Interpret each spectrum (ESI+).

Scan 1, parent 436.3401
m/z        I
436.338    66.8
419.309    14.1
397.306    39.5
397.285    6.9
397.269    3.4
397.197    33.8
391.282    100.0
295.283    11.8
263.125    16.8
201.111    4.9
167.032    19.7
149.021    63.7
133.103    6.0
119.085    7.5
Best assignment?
Neutral losses: C2H7N to 391.282. Best ion formula, uncertain: C26H46NO4+. This scan alone may not settle the call. Retention time: 185 s.

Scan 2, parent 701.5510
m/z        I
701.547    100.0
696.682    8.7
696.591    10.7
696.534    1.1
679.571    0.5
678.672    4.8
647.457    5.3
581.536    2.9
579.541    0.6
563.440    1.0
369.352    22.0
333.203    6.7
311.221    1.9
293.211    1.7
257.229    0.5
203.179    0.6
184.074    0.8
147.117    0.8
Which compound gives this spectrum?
Best ion formula, uncertain: C45H74NaO4+. Another ion of the same compound would help confirm this. Retention time: 547 s.

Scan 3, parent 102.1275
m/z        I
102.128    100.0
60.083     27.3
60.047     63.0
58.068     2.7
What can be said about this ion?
Best ion formula, uncertain: C6H16N+. Retention time: 335 s.

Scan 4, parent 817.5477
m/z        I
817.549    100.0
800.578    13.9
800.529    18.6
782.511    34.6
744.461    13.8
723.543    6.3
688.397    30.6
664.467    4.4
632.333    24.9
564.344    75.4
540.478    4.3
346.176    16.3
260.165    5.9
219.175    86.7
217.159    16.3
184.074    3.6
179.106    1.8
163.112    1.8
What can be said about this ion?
Neutral losses: H2O + NH3 to 782.511. Assigned ions: 782.511 C48H68N3O6+, 688.397 C40H54N3O7+, 632.333 C36H46N3O7+, 564.344 C33H46N3O5+, 346.176 C18H24N3O4+, 219.175 C15H23O+. Ion C48H73N4O7+, likely [M+NH4]+ of C48H69N3O7; structure open. Likely class: Benzene and substituted derivatives. Retention time: 319 s.
Structure candidates for C48H69N3O7 [M+NH4]+, most likely first: CC(C)(C)c1cc(Cn2c(=O)n(Cc3cc(C(C)(C)C)c(O)c(C(C)(C)C)c3)c(=O)n(C(O)c3cc(C(C)(C)C)c(O)c(C(C)(C)C)c3)c2=O)cc(C(C)(C)C)c1O (in silico) 0.12; CC(C)(C)c1cc(Cn2c(=O)n(Cc3cc(C(C)(C)C)c(O)c(C(C)(C)C)c3)c(=O)n(Cc3cc(C(C)(C)C)c(O)c(C(C)(C)CO)c3)c2=O)cc(C(C)(C)C)c1O (in silico) 0.04; none of these 0.84

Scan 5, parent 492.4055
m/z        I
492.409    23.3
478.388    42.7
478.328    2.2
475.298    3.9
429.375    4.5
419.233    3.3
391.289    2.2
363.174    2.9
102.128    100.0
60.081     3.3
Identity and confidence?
Fragments: 478.388 C29H52NO4+, 102.128 C6H16N+. Best ion formula, uncertain: C30H54NO4+. Retention time: 569 s.

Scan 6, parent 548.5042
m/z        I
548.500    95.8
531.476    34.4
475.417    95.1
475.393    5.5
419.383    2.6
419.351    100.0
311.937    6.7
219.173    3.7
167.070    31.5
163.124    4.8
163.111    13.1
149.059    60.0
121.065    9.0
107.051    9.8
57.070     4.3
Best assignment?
Neutral losses: NH3 to 531.476. Peaks explained: 475.417 C31H55O3+, 419.351 C27H47O3+. [M+NH4]+ of C35H62O3; probably Irganox 1076, CCCCCCCCCCCCCCCCCCOC(=O)CCc1cc(C(C)(C)C)c(O)c(C(C)(C)C)c1 or a near isomer. Likely class: Fatty Acyls. Retention time: 513 s.
Structure candidates for C35H62O3 [M+NH4]+, most likely first: Irganox 1076, CCCCCCCCCCCCCCCCCCOC(=O)CCc1cc(C(C)(C)C)c(O)c(C(C)(C)C)c1 0.77; octadecyl 3-(2,3-ditert-butyl-4-hydroxyphenyl)propanoate, CCCCCCCCCCCCCCCCCCOC(=O)CCc1ccc(O)c(C(C)(C)C)c1C(C)(C)C 0.03; none of these 0.20

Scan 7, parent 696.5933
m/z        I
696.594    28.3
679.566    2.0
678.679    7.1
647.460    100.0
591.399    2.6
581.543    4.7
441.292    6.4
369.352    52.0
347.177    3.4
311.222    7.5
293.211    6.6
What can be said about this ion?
Fragment formulas: 369.352 C27H45+, 311.222 C18H31O4+. Ion C45H78NO4+, likely [M+NH4]+ of C45H74O4; structure open. Much of the strong signal is not assigned to this ion. Retention time: 547 s.

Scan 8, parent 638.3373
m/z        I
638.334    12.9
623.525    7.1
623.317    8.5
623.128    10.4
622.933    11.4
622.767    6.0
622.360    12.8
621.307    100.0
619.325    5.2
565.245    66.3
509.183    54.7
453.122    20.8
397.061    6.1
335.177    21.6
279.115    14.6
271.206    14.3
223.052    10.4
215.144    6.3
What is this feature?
Neutral losses: NH3 to 621.307. Main product ions: 621.307 C33H51O7P2+, 565.245 C29H43O7P2+, 509.183 C25H35O7P2+, 453.122 C21H27O7P2+. Best ion formula, uncertain: C33H54NO7P2+. Retention time: 282 s.
Structure candidates for C33H50O7P2 [M+NH4]+, most likely first: CC(C)(C)c1ccc(OP2OCC3(CO2)COP(=O)(Oc2ccc(C(C)(C)C)cc2C(C)(C)C)OC3)c(C(C)(C)C)c1 0.39; none of these 0.61

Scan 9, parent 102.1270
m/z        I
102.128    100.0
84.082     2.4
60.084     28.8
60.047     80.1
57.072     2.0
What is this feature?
Best ion formula, uncertain: C6H16N+. Retention time: 307 s.

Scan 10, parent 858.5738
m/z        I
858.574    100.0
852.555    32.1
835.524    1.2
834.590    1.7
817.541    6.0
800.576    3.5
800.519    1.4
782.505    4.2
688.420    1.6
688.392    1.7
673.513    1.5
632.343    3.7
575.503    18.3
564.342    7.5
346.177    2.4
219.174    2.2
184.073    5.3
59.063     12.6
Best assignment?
Best ion formula, uncertain: C50H76N5O7+. Another ion of the same compound would help confirm this. Retention time: 319 s.

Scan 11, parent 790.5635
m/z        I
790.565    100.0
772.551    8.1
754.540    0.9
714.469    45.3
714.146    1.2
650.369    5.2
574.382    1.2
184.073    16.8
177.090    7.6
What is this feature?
Neutral losses: H2O to 772.551. Best ion formula, uncertain: C42H81NO10P+. This scan alone may not settle the call. Retention time: 204 s.

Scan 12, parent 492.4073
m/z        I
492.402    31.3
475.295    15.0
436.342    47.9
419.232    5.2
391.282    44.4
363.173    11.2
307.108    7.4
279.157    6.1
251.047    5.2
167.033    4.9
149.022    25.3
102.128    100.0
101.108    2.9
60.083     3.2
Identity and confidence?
Neutral losses: C4H8 to 436.342. Assigned ions: 436.342 C26H46NO4+, 391.282 C24H39O4+, 149.022 C8H5O3+, 102.128 C6H16N+. Best ion formula, uncertain: C30H54NO4+. Retention time: 249 s.

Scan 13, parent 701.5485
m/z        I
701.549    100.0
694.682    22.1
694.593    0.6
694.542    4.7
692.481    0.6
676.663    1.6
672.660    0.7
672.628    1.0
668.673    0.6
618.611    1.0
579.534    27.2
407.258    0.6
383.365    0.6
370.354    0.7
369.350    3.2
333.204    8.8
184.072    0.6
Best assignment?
Ion C45H74NaO4+, likely [M+Na]+ of C45H74O4; structure open. Likely class: Steroids and steroid derivatives. Another ion of the same compound would help confirm this. Retention time: 525 s.

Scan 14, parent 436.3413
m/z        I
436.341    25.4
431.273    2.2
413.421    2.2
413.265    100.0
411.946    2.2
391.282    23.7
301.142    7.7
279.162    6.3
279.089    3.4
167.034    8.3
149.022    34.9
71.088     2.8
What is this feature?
Neutral losses: C2H7N to 391.282. Ion formula C26H46NO4+; adduct and structure open. This scan alone may not settle the call. Much of the strong signal is not assigned to this ion. Retention time: 491 s.

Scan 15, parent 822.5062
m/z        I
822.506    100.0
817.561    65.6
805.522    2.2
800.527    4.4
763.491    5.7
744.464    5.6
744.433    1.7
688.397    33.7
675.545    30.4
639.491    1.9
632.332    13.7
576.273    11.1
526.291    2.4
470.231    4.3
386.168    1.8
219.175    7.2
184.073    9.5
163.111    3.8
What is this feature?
Best ion formula, uncertain: C48H69N3NaO7+. Another ion of the same compound would help confirm this. Retention time: 309 s.

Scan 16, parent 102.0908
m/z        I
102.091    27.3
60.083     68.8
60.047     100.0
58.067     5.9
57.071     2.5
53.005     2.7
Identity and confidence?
Best ion formula, uncertain: C5H12NO+. Retention time: 565 s.

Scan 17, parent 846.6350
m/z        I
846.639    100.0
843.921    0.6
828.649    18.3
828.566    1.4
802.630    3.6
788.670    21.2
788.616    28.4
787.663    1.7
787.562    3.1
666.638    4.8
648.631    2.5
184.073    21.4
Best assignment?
Neutral losses: C3H9N to 787.562. Best ion formula, uncertain: C48H90NNaO7P+. This scan alone may not settle the call. Retention time: 467 s.

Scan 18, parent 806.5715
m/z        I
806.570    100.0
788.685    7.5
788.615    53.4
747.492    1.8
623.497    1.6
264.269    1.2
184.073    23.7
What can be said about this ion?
Best ion formula, uncertain: C46H81NO8P+. Retention time: 567 s.

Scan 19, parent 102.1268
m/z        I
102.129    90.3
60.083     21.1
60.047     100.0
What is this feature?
Best ion formula, uncertain: C6H16N+. Retention time: 190 s.

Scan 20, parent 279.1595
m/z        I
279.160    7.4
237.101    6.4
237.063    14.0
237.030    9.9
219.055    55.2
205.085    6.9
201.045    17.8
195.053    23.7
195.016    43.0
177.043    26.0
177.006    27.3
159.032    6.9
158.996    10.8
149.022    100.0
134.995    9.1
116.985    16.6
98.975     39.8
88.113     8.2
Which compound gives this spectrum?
Ion formula C16H23O4+; adduct and structure open. May be an in-source fragment. Much of the strong signal is not assigned to this ion. Retention time: 241 s.

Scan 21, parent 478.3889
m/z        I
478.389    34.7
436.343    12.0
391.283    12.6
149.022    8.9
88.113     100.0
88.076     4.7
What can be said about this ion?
Neutral losses: C3H6 to 436.343. Peaks explained: 436.343 C26H46NO4+, 391.283 C24H39O4+, 149.022 C8H5O3+, 88.113 C5H14N+. Best ion formula, uncertain: C29H52NO4+. Retention time: 216 s.

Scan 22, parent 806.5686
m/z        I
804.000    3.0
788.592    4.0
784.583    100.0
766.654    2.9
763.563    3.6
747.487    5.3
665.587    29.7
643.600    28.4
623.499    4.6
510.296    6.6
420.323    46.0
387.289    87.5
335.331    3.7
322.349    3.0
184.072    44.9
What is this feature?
Main product ions: 665.587 C45H77O3+, 643.600 C43H79O3+, 510.296 C27H45NO6P+, 387.289 C25H39O3+, 184.072 C5H15NO4P+. Best ion formula, uncertain: C46H81NO8P+. Likely class: Glycerophospholipids. Retention time: 487 s.

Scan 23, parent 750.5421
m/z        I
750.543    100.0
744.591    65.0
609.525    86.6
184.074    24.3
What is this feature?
Neutral losses: C2H8NO4P to 609.525. Best ion formula, uncertain: C43H77NO7P+. Likely class: Glycerophospholipids. Retention time: 404 s.

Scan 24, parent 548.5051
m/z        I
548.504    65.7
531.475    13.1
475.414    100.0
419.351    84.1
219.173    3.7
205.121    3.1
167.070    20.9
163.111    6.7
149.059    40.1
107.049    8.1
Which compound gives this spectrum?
Neutral losses: NH3 to 531.475. Fragment formulas: 531.475 C35H63O3+, 475.414 C31H55O3+, 419.351 C27H47O3+, 167.070 C9H11O3+, 149.059 C9H9O2+, 107.049 C7H7O+. [M+NH4]+ of C35H62O3; probably Irganox 1076, CCCCCCCCCCCCCCCCCCOC(=O)CCc1cc(C(C)(C)C)c(O)c(C(C)(C)C)c1 or a near isomer. Likely class: Fatty Acyls. Retention time: 501 s.
Structure candidates for C35H62O3 [M+NH4]+, most likely first: Irganox 1076, CCCCCCCCCCCCCCCCCCOC(=O)CCc1cc(C(C)(C)C)c(O)c(C(C)(C)C)c1 0.77; octadecyl 3-(2,3-ditert-butyl-4-hydroxyphenyl)propanoate, CCCCCCCCCCCCCCCCCCOC(=O)CCc1ccc(O)c(C(C)(C)C)c1C(C)(C)C 0.03; none of these 0.20

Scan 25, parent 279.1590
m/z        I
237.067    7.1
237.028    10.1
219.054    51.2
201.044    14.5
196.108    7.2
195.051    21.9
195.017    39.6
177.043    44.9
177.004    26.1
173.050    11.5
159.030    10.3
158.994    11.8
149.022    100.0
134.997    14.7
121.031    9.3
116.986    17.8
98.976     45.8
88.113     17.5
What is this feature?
Ion formula C16H23O4+; adduct and structure open. Much of the strong signal is not assigned to this ion. Retention time: 213 s.

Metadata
Sample origin: Mus musculus
Treatment: maternal Mediterranean high-fat diet, no BPA
Material: plasma
Time: 10 months
Study: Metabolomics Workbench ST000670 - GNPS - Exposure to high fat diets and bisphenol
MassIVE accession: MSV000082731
